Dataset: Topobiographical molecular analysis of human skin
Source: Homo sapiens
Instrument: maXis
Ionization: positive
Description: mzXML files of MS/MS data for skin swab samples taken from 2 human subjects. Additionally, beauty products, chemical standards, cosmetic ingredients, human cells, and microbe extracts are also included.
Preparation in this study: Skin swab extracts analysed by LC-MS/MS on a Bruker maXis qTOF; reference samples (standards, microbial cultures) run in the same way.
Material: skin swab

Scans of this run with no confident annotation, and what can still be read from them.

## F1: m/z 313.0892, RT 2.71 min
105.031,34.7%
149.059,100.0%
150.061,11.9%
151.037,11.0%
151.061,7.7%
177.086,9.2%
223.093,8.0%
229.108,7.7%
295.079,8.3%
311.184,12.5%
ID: Best ion formula, uncertain: C14H17O8+. A better scan would help confirm this. (p = 0.72).
Assigned peaks: m/z 105.031 C7H5O+; m/z 149.059 C9H9O2+; m/z 151.037 C8H7O3+; m/z 223.093 C12H15O4+ (C2H2O4 lost); m/z 229.108 C11H17O5+ (C3O3 lost); m/z 295.079 C14H15O7+ (H2O lost)

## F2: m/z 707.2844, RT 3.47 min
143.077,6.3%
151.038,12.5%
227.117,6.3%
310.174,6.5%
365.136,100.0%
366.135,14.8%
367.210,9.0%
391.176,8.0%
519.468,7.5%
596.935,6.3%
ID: Best ion formula, uncertain: C40H44NaO10+. This ion alone may not settle the call. (p = 0.59).
Assigned peaks: m/z 151.038 C8H7O3+; m/z 391.176 C21H27O7+

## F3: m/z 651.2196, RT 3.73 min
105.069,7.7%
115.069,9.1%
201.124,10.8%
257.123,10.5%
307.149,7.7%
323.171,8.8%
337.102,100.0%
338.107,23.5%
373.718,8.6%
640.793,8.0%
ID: [2M+Na]+ of C18H18O5; best candidate, uncertain: Diethylene glycol dibenzoate, O=C(OCCOCCOC(=O)c1ccccc1)c1ccccc1. This ion alone may not settle the call. (p = 0.63).
Assigned peaks: m/z 105.069 C8H9+; m/z 257.123 C9H21O8+

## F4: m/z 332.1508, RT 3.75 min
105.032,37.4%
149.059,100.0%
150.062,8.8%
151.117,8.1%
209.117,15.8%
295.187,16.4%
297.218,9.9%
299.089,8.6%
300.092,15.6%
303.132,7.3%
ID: Best ion formula, uncertain: C18H22NO5+. (p = 0.70).
Assigned peaks: m/z 105.032 C7H5O+; m/z 149.059 C9H9O2+; m/z 209.117 C12H17O3+

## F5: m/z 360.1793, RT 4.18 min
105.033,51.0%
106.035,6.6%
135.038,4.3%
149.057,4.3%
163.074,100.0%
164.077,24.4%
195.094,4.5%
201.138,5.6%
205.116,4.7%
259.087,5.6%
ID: [M+NH4]+ of C20H22O5; probably Di(propylene glycol) dibenzoate, CC(COCC(C)OC(=O)c1ccccc1)OC(=O)c1ccccc1 or a near isomer. (p = 0.79).
Ranked candidates for C20H22O5 [M+NH4]+: Di(propylene glycol) dibenzoate, CC(COCC(C)OC(=O)c1ccccc1)OC(=O)c1ccccc1 0.30; 2-(2-benzoyloxypropoxy)propyl benzoate, CC(COC(=O)c1ccccc1)OCC(C)OC(=O)c1ccccc1 0.14; 2-(1-benzoyloxypropan-2-yloxy)propyl benzoate, CC(COC(=O)c1ccccc1)OC(C)COC(=O)c1ccccc1 0.06; 3-(3-benzoyloxypropoxy)propyl benzoate, O=C(OCCCOCCCOC(=O)c1ccccc1)c1ccccc1 0.04; other 0.46
Assigned peaks: m/z 105.033 C7H5O+; m/z 163.074 C10H11O2+

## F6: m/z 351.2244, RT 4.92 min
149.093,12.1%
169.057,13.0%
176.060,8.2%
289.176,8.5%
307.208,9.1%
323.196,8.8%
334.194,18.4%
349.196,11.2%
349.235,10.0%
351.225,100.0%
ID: [M+Na]+ of C17H32N2O4; a weak lead is 5-amino-2-(dodecanoylamino)-5-oxopentanoic acid, CCCCCCCCCCCC(=O)NC(CCC(N)=O)C(=O)O or something close to it. This ion alone may not settle the call. (p = 0.58).
Assigned peaks: m/z 169.057 C5H10N2NaO3+; m/z 289.176 C16H26NaO3+ (CH6N2O lost); m/z 334.194 C17H29NNaO4+ (NH3 lost); m/z 351.225 C17H32N2NaO4+ precursor

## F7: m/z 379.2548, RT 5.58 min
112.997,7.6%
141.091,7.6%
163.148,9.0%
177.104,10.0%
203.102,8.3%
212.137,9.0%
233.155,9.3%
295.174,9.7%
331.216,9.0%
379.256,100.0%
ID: Ion formula C19H36N2NaO4+; adduct and structure open. This ion alone may not settle the call.

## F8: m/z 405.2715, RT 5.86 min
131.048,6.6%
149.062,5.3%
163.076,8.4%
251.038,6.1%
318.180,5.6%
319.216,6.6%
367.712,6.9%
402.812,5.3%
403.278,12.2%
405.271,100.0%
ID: Ion formula C21H38N2NaO4+; adduct and structure open. This ion alone may not settle the call.
